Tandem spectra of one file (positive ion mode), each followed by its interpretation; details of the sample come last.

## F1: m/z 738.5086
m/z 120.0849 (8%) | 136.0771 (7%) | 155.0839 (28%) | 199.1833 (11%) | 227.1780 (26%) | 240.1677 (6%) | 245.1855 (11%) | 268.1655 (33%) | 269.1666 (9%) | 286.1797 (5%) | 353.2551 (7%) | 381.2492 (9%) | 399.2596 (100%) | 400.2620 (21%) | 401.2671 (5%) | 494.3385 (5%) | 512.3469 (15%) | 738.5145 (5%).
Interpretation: Ion C37H68N7O8+, likely [M+H]+ of C37H67N7O8; structure open. Confidence 0.83. It comes off at 4.6 min.
Annotated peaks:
- 240.1677 C7H22N5O4+
- 268.1655 C13H22N3O3+
- 512.3469 C25H46N5O6+
- 738.5145 precursor

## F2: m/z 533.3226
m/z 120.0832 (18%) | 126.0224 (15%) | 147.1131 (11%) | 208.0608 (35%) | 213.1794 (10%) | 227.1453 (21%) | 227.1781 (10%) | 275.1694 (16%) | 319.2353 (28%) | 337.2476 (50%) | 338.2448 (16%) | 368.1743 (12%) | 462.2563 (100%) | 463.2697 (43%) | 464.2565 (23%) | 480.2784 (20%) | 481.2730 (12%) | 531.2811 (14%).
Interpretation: Composition C26H49N2O7S+; not identified further. Class: Steroids and steroid derivatives. This scan alone may not settle the call. Confidence 0.94. It comes off at 4.7 min.
Annotated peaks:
- 126.0224 C2H8NO3S+
- 147.1131 C6H15N2O2+
- 208.0608 C10H10NO4+
- 275.1694 C14H27O3S+
- 338.2448 C20H34O4+•
- 368.1743 C15H30NO7S+ loss of C11H19N
- 480.2784 C26H42NO5S+ loss of 2 H2O + NH3
- 481.2730 C25H41N2O5S+ loss of CH8O2

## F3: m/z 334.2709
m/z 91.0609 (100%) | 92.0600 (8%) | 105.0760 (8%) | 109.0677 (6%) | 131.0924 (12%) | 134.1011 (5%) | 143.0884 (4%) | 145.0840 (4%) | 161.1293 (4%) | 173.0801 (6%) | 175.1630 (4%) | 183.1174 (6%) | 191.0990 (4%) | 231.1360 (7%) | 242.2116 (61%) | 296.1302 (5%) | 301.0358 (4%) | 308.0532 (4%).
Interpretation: Best ion formula, uncertain: C21H36NO2+. Some main peaks are unassigned, so the spectrum may be mixed. It comes off at 5.0 min.

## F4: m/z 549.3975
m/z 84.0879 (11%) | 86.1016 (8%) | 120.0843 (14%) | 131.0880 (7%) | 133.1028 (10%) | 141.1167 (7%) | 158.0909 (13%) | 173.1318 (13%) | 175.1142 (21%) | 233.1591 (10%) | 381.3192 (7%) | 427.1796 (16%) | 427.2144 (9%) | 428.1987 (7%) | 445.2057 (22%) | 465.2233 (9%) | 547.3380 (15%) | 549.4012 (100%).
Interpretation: Best ion formula, uncertain: C30H53N4O5+. This scan alone may not settle the call. It comes off at 5.1 min.

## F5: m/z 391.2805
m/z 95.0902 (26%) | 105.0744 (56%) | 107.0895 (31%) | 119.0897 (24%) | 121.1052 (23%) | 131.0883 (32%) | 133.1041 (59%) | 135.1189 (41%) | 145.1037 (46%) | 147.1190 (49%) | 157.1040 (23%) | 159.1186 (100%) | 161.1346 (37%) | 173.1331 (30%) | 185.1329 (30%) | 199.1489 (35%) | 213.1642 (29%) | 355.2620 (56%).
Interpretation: Composition C24H39O4+; not identified further. This scan alone may not settle the call. Some main peaks are unassigned, so the spectrum may be mixed. It comes off at 5.2 min.

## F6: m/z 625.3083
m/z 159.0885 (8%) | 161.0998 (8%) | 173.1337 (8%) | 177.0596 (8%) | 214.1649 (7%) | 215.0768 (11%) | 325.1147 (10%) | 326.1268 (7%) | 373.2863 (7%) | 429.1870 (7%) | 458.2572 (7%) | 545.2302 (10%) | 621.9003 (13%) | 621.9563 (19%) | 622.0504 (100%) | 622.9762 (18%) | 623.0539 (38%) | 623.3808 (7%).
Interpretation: Fragments with one fitting formula: 173.1337 C13H17+. No confident formula. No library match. It comes off at 5.3 min.

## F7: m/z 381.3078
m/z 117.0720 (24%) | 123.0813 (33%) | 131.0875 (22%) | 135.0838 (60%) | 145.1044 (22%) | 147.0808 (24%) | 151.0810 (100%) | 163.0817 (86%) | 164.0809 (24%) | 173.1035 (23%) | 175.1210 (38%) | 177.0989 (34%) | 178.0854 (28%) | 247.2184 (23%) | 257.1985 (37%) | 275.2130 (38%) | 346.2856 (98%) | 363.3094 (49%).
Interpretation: Fragments with one fitting formula: 173.1035 C6H13N4O2+, 123.0813 C8H11O+. No confident formula. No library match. It comes off at 5.4 min.

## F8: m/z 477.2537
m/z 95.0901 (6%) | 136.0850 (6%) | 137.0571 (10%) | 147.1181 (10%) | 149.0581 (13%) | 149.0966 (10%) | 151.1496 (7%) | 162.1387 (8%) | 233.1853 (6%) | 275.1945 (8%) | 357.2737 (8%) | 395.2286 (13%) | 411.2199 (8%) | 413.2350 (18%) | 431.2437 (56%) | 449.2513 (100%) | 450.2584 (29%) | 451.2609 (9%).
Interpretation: Fragments with one fitting formula: 149.0966 C10H13O+. No confident formula. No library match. It comes off at 5.6 min.

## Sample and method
Species: Mus musculus
Mass spectrometer: maXis 4G
Preparation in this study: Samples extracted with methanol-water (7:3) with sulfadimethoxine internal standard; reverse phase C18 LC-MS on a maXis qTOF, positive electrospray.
Run details: material: caecum; extract: methanol-water (7:3); treatment: PLT bile acid gavage
Data set: Bile acids gavage experiment
